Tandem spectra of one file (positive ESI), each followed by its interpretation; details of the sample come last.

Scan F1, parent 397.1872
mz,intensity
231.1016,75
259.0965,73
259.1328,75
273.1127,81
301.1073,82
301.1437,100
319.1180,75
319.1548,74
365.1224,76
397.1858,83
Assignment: Ion formula probably C20H29O8+. Another ion of the same compound would help confirm this. Elutes at 249 s.
Annotated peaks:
  397.1858 C20H29O8+ precursor
  319.1548 C18H23O5+ loss of C2H6O3
  319.1180 C17H19O6+ loss of C3H10O2
  301.1437 C18H21O4+ loss of C2H8O4
  301.1073 C17H17O5+ loss of C3H12O3
  259.1328 C16H19O3+ loss of C4H10O5
  231.1016 C14H15O3+ loss of C6H14O5

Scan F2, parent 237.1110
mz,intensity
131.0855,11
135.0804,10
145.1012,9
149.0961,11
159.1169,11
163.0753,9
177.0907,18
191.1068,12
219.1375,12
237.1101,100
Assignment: Ion formula probably C11H18NaO4+. Elutes at 252 s.
Annotated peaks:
  237.1101 C11H18NaO4+ precursor
  177.0907 C11H13O2+ loss of H5NaO2
  163.0753 C10H11O2+ loss of CH7NaO2
  149.0961 C10H13O+ loss of CH5NaO3
  145.1012 C11H13+ loss of H5NaO4
  135.0804 C9H11O+ loss of C2H7NaO3
  131.0855 C10H11+ loss of CH7NaO4

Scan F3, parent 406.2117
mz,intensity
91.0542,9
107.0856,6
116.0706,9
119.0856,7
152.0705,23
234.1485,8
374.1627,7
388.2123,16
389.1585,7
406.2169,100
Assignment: Low-mass fragments fit 152.0705 C8H10NO2+, 119.0856 C9H11+, 116.0706 C5H10NO2+, 107.0856 C8H11+, 91.0542 C7H7+. Elutes at 256 s.

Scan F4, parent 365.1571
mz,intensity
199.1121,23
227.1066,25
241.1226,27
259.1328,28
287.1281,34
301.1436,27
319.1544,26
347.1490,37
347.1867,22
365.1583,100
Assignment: Reads as calcium adduct ion (CaC17H29N2O2S+). Elutes at 256 s.

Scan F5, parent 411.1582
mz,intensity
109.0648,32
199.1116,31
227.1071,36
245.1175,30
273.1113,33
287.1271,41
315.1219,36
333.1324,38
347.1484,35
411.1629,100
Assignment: Reads as calcium adduct ion (CaC15H33NO7S+). Elutes at 245 s.

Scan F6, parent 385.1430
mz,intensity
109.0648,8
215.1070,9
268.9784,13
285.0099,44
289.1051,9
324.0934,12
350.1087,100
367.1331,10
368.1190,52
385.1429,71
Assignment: Reads as calcium adduct ion (CaC18H30O4Cl+). Elutes at 245 s.

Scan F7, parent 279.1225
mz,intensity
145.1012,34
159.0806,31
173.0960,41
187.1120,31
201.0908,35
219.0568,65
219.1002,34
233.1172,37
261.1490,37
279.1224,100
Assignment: Ion formula C15H19O5+; adduct and structure open. Elutes at 249 s.
Annotated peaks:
  279.1224 C15H19O5+ precursor
  233.1172 C14H17O3+ loss of CH2O2
  201.0908 C13H13O2+ loss of C2H6O3
  187.1120 C13H15O+ loss of C2H4O4
  173.0960 C12H13O+ loss of C3H6O4
  159.0806 C11H11O+ loss of C4H8O4
  145.1012 C11H13+ loss of C4H6O5

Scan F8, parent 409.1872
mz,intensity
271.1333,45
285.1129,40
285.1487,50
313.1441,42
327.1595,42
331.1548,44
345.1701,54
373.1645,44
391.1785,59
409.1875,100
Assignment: Likely formula C21H28O8 ([M+H]+, ion C21H29O8+). Elutes at 246 s.
Annotated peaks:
  409.1875 C21H29O8+ precursor
  373.1645 C21H25O6+ loss of 2 H2O
  345.1701 C20H25O5+ loss of CH2O2 + H2O
  331.1548 C19H23O5+ loss of C2H6O3
  327.1595 C20H23O4+ loss of CH6O4
  313.1441 C19H21O4+ loss of C2H8O4
  285.1487 C18H21O3+ loss of C3H8O5
  271.1333 C17H19O3+ loss of C4H10O5

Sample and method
Source given for the study: environmental samples
Acquired on: Q Exactive
Study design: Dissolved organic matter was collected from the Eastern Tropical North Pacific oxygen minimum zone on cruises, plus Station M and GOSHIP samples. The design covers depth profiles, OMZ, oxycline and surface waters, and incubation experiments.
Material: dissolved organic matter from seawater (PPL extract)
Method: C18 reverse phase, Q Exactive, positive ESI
Extract: solid phase extraction (PPL), methanol
Project: Lab ETNP 2017 and 2018
